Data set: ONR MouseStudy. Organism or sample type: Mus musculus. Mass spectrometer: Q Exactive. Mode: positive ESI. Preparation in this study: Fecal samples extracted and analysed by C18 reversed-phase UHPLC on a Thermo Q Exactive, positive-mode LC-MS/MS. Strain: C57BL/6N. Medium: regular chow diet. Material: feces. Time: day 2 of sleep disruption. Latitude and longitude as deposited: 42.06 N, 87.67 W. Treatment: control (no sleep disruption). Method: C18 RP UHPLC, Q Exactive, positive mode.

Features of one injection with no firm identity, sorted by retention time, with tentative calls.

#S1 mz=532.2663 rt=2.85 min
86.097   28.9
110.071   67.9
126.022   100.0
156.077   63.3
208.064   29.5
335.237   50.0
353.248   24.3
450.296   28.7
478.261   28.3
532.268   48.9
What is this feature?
Fragments with one fitting formula: 86.097 C5H12N+. No confident formula. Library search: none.

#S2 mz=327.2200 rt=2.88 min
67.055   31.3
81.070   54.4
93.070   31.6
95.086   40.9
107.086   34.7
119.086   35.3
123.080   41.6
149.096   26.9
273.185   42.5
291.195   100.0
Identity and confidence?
Fragments with one fitting formula: 149.096 C10H13O+, 119.086 C9H11+, 107.086 C8H11+, 95.086 C7H11+, 93.070 C7H9+, 81.070 C6H9+, 67.055 C5H7+. No confident formula. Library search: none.

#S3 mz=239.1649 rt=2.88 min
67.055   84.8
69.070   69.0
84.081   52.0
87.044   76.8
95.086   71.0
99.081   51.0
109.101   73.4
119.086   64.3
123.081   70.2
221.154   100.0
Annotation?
Precursor loses H2O to 221.154. Fragments with one fitting formula: 119.086 C9H11+, 109.101 C8H13+, 95.086 C7H11+, 87.044 C4H7O2+, 69.070 C5H9+, 67.055 C5H7+. No confident formula. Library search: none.
